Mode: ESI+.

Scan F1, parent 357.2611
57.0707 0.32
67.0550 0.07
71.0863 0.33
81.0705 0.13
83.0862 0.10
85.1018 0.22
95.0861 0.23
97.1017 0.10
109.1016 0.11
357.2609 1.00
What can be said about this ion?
[M+Na]+ of C18H38O5; a weak lead is 2-[2-[2-(2-decoxyethoxy)ethoxy]ethoxy]ethanol, CCCCCCCCCCOCCOCCOCCOCCO or something close to it. Class: Organooxygen compounds. Another ion of the same compound would help confirm this. RT 994 s.
Peaks: 57.0707: C4H9+; 67.0550: C5H7+; 71.0863: C5H11+; 81.0705: C6H9+; 83.0862: C6H11+; 85.1018: C6H13+; 95.0861: C7H11+; 97.1017: C7H13+; 109.1016: C8H13+; 357.2609: C18H38NaO5+ precursor

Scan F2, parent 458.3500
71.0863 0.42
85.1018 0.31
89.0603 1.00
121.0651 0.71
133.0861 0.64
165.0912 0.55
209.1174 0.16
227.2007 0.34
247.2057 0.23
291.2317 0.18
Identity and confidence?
[M+NH4]+ of C25H44O6; a weak lead is CCCCCCCCCc1ccc(OCCOCCOCCOCCOCCO)cc1 or something close to it. Class: Benzene and substituted derivatives. RT 1041 s.
Possible structures for C25H44O6 [M+NH4]+ (probability): 0.28 CCCCCCC(C)(C)c1ccc(OCCOCCOCCOCCOCCO)cc1; 0.14 CCCCCCCCCc1ccc(OCCOCCOCCOCCOCCO)cc1; 0.58 something else
Peaks: 71.0863: C5H11+; 85.1018: C6H13+; 121.0651: C8H9O+; 165.0912: C10H13O2+; 209.1174: C12H17O3+; 227.2007: C14H27O2+; 247.2057: C17H27O+

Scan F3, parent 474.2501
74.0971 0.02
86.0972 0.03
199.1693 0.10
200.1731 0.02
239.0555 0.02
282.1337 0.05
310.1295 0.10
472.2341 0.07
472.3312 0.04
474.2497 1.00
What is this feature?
Low-mass fragments fit 86.0972 C5H12N+, 74.0971 C4H12N+. Possible markers: 86.0972 (leucine or isoleucine immonium). No formula scored well. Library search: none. RT 1040 s.

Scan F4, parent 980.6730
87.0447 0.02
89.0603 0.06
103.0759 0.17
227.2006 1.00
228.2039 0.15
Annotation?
Low-mass fragments fit 103.0759 C5H11O2+, 89.0603 C4H9O2+. No formula scored well. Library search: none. RT 1028 s.

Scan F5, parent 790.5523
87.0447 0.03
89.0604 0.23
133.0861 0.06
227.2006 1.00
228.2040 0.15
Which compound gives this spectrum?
Likely CCCCCCCCCCCC(=O)OCCOCCOCCOCCOCCOCCOCCOCCOCCOCCOCCOCCOCCO or a close isomer (C38H76O15, [M+NH4]+). Class: Fatty Acyls. RT 991 s.
Possible structures for C38H76O15 [M+NH4]+ (probability): 0.73 CCCCCCCCCCCC(=O)OCCOCCOCCOCCOCCOCCOCCOCCOCCOCCOCCOCCOCCO; 0.27 something else
Peaks: 89.0604: C4H9O2+; 227.2006: C14H27O2+

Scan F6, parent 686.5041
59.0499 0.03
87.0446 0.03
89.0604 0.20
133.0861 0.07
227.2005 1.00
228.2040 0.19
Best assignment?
Low-mass fragments fit 89.0604 C4H9O2+. Possible markers: 89.0604 (polyethylene glycol unit). Tentative formulas, best first: C34H72NO12+ (82% of fragment height). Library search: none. RT 1008 s.

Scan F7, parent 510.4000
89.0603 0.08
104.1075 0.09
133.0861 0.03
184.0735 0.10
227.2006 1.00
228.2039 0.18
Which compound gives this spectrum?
Ion formula probably C26H56NO8+. The call may need more than this one scan. RT 1026 s.
Peaks: 89.0603: C4H9O2+; 184.0735: C9H12O4+•; 227.2006: C14H27O2+

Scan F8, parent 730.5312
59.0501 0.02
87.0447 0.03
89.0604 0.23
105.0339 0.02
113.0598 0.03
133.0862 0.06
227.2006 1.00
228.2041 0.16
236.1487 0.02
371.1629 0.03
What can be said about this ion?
Low-mass fragments fit 89.0604 C4H9O2+. Possible markers: 89.0604 (polyethylene glycol unit). Tentative formulas, best first: C40H76NO8S+ (86% of fragment height). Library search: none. RT 1003 s.

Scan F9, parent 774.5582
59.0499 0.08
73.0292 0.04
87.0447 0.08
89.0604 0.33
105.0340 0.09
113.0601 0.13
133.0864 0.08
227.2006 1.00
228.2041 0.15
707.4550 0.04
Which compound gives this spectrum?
Low-mass fragments fit 113.0601 C6H9O2+, 89.0604 C4H9O2+, 87.0447 C4H7O2+, 59.0499 C3H7O+. Possible markers: 89.0604 (polyethylene glycol unit). No formula scored well. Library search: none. RT 999 s.

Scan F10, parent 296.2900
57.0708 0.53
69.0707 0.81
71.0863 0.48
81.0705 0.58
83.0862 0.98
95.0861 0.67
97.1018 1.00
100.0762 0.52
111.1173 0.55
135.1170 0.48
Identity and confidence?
Low-mass fragments fit 95.0861 C7H11+, 83.0862 C6H11+, 81.0705 C6H9+, 71.0863 C5H11+, 69.0707 C5H9+, 57.0708 C4H9+. No formula scored well. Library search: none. RT 1008 s.

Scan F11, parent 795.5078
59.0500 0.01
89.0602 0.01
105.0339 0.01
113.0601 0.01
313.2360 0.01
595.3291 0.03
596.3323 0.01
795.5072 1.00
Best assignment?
[M+Na]+ of C38H76O15; a weak lead is CCCCCCCCCCCC(=O)OCCOCCOCCOCCOCCOCCOCCOCCOCCOCCOCCOCCOCCO or something close to it. Class: Fatty Acyls. Another ion of the same compound would help confirm this. RT 992 s.
Peaks: 59.0500: C3H7O+; 89.0602: C4H9O2+; 105.0339: C7H5O+; 113.0601: C6H9O2+; 313.2360: C16H34NaO4+; 595.3291: C26H52NaO13+; 795.5072: C38H76NaO15+ precursor

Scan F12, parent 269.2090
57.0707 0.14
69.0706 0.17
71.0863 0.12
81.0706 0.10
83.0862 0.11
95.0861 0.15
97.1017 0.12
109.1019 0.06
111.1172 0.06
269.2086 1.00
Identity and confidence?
Likely formula C14H30O3 ([M+Na]+, ion C14H30NaO3+). Class: Organooxygen compounds. Another ion of the same compound would help confirm this. RT 997 s.
Peaks: 57.0707: C4H9+; 69.0706: C5H9+; 71.0863: C5H11+ (loss of C9H19NaO3); 81.0706: C6H9+ (loss of C8H21NaO3); 83.0862: C6H11+ (loss of C8H19NaO3); 95.0861: C7H11+ (loss of C7H19NaO3); 97.1017: C7H13+ (loss of C7H17NaO3); 109.1019: C8H13+ (loss of C6H17NaO3); 111.1172: C8H15+ (loss of C6H15NaO3); 269.2086: C14H30NaO3+ precursor

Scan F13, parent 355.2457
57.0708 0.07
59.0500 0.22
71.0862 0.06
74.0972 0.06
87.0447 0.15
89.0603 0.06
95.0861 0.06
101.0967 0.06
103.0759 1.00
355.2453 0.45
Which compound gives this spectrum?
Low-mass fragments fit 103.0759 C5H11O2+, 101.0967 C6H13O+, 95.0861 C7H11+, 89.0603 C4H9O2+, 87.0447 C4H7O2+, 74.0972 C4H12N+, 71.0862 C5H11+, 59.0500 C3H7O+, 57.0708 C4H9+. No formula scored well. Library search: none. RT 1040 s.

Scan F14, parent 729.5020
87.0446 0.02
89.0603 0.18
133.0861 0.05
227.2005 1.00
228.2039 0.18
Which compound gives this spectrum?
Likely CCCCCCCCCCCC(=O)OCCOCCOCCOCCOCCOCCOCCOCCOCCOCCOCCOCCO or a close isomer (C36H72O14, [M+H]+). Class: Fatty Acyls. RT 998 s.
Possible structures for C36H72O14 [M+H]+ (probability): 0.74 CCCCCCCCCCCC(=O)OCCOCCOCCOCCOCCOCCOCCOCCOCCOCCOCCOCCO; 0.26 something else
Peaks: 89.0603: C4H9O2+; 227.2005: C14H27O2+

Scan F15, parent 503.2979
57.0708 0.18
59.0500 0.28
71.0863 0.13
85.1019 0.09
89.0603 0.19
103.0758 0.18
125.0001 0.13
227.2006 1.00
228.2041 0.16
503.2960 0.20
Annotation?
Low-mass fragments fit 103.0758 C5H11O2+, 89.0603 C4H9O2+, 85.1019 C6H13+, 71.0863 C5H11+, 59.0500 C3H7O+, 57.0708 C4H9+. Possible markers: 89.0603 (polyethylene glycol unit). Tentative formulas, best first: C27H44NaO7+ (86% of fragment height). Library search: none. RT 1026 s.

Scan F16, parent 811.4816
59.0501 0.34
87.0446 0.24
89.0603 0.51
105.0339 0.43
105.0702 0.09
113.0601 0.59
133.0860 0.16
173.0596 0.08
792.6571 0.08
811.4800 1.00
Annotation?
[M+K]+ of C38H76O15; a weak lead is CCCCCCCCCCCC(=O)OCCOCCOCCOCCOCCOCCOCCOCCOCCOCCOCCOCCOCCO or something close to it. Another ion of the same compound would help confirm this. RT 993 s.
Peaks: 59.0501: C3H7O+; 87.0446: C4H7O2+; 89.0603: C4H9O2+; 105.0339: C7H5O+; 105.0702: C8H9+; 113.0601: C6H9O2+; 173.0596: C11H9O2+; 811.4800: C38H76KO15+ precursor

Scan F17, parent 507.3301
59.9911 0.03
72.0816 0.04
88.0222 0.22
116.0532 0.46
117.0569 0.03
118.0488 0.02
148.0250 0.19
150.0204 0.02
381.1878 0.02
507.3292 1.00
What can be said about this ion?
Ion formula C27H48NaO7+; adduct and structure open. Another ion of the same compound would help confirm this. RT 1038 s.

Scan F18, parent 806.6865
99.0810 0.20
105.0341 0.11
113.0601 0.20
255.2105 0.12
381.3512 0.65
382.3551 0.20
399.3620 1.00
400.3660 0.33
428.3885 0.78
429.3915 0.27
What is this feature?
Low-mass fragments fit 113.0601 C6H9O2+, 99.0810 C6H11O+. No formula scored well. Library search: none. RT 986 s.

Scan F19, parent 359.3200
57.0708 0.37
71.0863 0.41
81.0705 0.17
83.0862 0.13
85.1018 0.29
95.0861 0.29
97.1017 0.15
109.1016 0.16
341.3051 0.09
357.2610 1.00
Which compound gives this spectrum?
Low-mass fragments fit 109.1016 C8H13+, 97.1017 C7H13+, 95.0861 C7H11+, 85.1018 C6H13+, 83.0862 C6H11+, 81.0705 C6H9+, 71.0863 C5H11+, 57.0708 C4H9+. No formula scored well. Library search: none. RT 995 s.

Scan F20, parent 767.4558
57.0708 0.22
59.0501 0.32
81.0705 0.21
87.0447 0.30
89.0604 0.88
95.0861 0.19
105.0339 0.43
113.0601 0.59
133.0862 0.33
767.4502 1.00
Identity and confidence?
Low-mass fragments fit 113.0601 C6H9O2+, 95.0861 C7H11+, 89.0604 C4H9O2+, 87.0447 C4H7O2+, 81.0705 C6H9+, 59.0501 C3H7O+, 57.0708 C4H9+. Possible markers: 89.0604 (polyethylene glycol unit). No formula scored well. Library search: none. RT 999 s.

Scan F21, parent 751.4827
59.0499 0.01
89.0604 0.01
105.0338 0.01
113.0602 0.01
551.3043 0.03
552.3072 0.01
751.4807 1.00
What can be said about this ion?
Ion formula probably C36H72NaO14+. RT 998 s.
Possible structures for C36H72O14 [M+Na]+ (probability): 0.40 CCCCCCCCCCCC(=O)OCCOCCOCCOCCOCCOCCOCCOCCOCCOCCOCCOCCO; 0.60 something else
Peaks: 59.0499: C3H7O+; 89.0604: C4H9O2+; 105.0338: C7H5O+; 113.0602: C6H9O2+; 551.3043: C24H48NaO12+; 751.4807: C36H72NaO14+ precursor

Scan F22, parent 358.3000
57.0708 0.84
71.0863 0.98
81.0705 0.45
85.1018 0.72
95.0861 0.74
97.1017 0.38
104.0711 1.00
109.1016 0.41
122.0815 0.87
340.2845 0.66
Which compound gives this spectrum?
Low-mass fragments fit 122.0815 C4H12NO3+, 109.1016 C8H13+, 104.0711 C4H10NO2+, 97.1017 C7H13+, 95.0861 C7H11+, 85.1018 C6H13+, 81.0705 C6H9+, 71.0863 C5H11+, 57.0708 C4H9+. No formula scored well. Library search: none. RT 1002 s.

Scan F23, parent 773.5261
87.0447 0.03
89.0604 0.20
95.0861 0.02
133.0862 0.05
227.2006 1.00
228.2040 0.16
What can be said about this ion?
Likely CCCCCCCCCCCC(=O)OCCOCCOCCOCCOCCOCCOCCOCCOCCOCCOCCOCCOCCO or a close isomer (C38H76O15, [M+H]+). Class: Fatty Acyls. RT 992 s.
Possible structures for C38H76O15 [M+H]+ (probability): 0.73 CCCCCCCCCCCC(=O)OCCOCCOCCOCCOCCOCCOCCOCCOCCOCCOCCOCCOCCO; 0.27 something else
Peaks: 89.0604: C4H9O2+; 227.2006: C14H27O2+

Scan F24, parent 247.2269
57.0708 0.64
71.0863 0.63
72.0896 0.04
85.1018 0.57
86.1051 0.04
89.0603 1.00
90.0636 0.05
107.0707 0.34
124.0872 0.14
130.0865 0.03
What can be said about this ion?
[M+H]+ of C14H30O3; a weak lead is 2-(2-decoxyethoxy)ethanol, CCCCCCCCCCOCCOCCO or something close to it. Class: Organooxygen compounds. RT 995 s.
Possible structures for C14H30O3 [M+H]+ (probability): 0.55 2-(2-decoxyethoxy)ethanol, CCCCCCCCCCOCCOCCO; 0.07 2-[2-(8-methylnonoxy)ethoxy]ethanol, CC(C)CCCCCCCOCCOCCO; 0.06 2-[2-(7-methylnonoxy)ethoxy]ethanol, CCC(C)CCCCCCOCCOCCO; 0.32 something else
Peaks: 57.0708: C4H9+ (loss of C10H22O3); 71.0863: C5H11+ (loss of C9H20O3); 85.1018: C6H13+ (loss of C8H18O3); 107.0707: C4H11O3+ (loss of C10H20)

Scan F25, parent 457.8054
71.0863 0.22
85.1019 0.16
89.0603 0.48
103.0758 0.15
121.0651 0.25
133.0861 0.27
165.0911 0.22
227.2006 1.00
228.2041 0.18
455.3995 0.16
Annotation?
Low-mass fragments fit 103.0758 C5H11O2+, 89.0603 C4H9O2+, 85.1019 C6H13+, 71.0863 C5H11+. Possible markers: 89.0603 (polyethylene glycol unit). No formula scored well. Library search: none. RT 1039 s.

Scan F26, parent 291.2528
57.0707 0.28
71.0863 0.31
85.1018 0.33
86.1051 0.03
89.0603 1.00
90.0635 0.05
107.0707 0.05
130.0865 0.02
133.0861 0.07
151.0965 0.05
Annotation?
[M+H]+ of C16H34O4; a weak lead is 2-[2-(2-decoxyethoxy)ethoxy]ethanol, CCCCCCCCCCOCCOCCOCCO or something close to it. RT 991 s.
Possible structures for C16H34O4 [M+H]+ (probability): 0.54 2-[2-(2-decoxyethoxy)ethoxy]ethanol, CCCCCCCCCCOCCOCCOCCO; 0.04 2-[2-(2-decan-2-yloxyethoxy)ethoxy]ethanol, CCCCCCCCC(C)OCCOCCOCCO; 0.42 something else
Peaks: 57.0707: C4H9+; 71.0863: C5H11+; 85.1018: C6H13+; 107.0707: C4H11O3+ (loss of C12H24O); 151.0965: C6H15O4+ (loss of C10H20)

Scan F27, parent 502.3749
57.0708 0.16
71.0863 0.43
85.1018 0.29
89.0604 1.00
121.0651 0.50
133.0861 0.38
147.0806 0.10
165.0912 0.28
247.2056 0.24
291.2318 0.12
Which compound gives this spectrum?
[M+NH4]+ of C27H48O7; a weak lead is CCCCCCCCCc1ccc(OCCOCCOCCOCCOCCOCCO)cc1 or something close to it. Class: Benzene and substituted derivatives. RT 1039 s.
Possible structures for C27H48O7 [M+NH4]+ (probability): 0.21 CCCCCCC(C)(C)c1ccc(OCCOCCOCCOCCOCCOCCO)cc1; 0.14 CCCCCCCCCc1ccc(OCCOCCOCCOCCOCCOCCO)cc1; 0.65 something else
Peaks: 57.0708: C4H9+; 71.0863: C5H11+; 85.1018: C6H13+; 121.0651: C8H9O+; 147.0806: C10H11O+; 165.0912: C10H13O2+; 247.2056: C17H27O+

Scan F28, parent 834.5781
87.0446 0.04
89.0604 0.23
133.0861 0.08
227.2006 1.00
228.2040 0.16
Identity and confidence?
Likely CCCCCCCCCCCC(=O)OCCOCCOCCOCCOCCOCCOCCOCCOCCOCCOCCOCCOCCOCCO or a close isomer (C40H80O16, [M+NH4]+). Class: Fatty Acyls. RT 987 s.
Possible structures for C40H80O16 [M+NH4]+ (probability): 0.75 CCCCCCCCCCCC(=O)OCCOCCOCCOCCOCCOCCOCCOCCOCCOCCOCCOCCOCCOCCO; 0.25 something else
Peaks: 89.0604: C4H9O2+; 227.2006: C14H27O2+

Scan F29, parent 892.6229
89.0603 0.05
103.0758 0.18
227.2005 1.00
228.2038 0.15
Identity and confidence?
[M+NH4]+ of C43H86O17; a weak lead is CCCCCCCCCCCC(=O)OCCOCCOCCOCCOCCOCCOCCOCCOCCOCCOCCOCCOCCOCCOCCOC or something close to it. RT 1036 s.
Possible structures for C43H86O17 [M+NH4]+ (probability): 0.64 CCCCCCCCCCCC(=O)OCCOCCOCCOCCOCCOCCOCCOCCOCCOCCOCCOCCOCCOCCOCCOC; 0.36 something else
Peaks: 89.0603: C4H9O2+; 103.0758: C5H11O2+; 227.2005: C14H27O2+

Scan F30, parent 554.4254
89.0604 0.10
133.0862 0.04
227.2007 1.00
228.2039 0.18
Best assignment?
Low-mass fragments fit 89.0604 C4H9O2+. Tentative formulas, best first: C28H60NO9+ (73% of fragment height). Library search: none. RT 1022 s.

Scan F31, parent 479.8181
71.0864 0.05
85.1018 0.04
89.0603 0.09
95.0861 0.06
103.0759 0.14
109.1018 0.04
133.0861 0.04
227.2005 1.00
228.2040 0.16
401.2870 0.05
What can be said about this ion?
Low-mass fragments fit 103.0759 C5H11O2+, 95.0861 C7H11+, 89.0603 C4H9O2+. No formula scored well. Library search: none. RT 1034 s.

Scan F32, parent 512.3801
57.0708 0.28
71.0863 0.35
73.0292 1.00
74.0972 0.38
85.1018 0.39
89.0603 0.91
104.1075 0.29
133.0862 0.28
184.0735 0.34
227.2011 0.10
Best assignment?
Tentative formulas, best first: C25H54NO9+ (95% of fragment height). Under C25H54NO9+: fragments: 227.2011 C14H27O2+, 89.0603 C4H9O2+, 85.1018 C6H13+, 73.0292 C3H5O2+, 71.0863 C5H11+, 57.0708 C4H9+. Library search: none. RT 1040 s.

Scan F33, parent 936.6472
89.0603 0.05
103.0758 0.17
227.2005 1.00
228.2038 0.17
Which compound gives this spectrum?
Ion formula probably C56H88NO10+. The selected precursor is its M+2 isotope peak. RT 1033 s.

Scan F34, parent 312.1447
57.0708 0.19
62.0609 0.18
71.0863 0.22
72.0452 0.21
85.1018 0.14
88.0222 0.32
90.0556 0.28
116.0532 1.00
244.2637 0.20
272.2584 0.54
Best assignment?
Low-mass fragments fit 90.0556 C3H8NO2+, 85.1018 C6H13+, 72.0452 C3H6NO+, 71.0863 C5H11+, 62.0609 C2H8NO+, 57.0708 C4H9+. No formula scored well. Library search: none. RT 1009 s.

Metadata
Organism or sample type: Theonella swinhoei
Instrument: Q Exactive
Study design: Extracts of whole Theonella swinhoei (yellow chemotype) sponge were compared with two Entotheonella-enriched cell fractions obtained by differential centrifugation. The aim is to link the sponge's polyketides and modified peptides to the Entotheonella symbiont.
Sample: strain: yellow chemotype
Title: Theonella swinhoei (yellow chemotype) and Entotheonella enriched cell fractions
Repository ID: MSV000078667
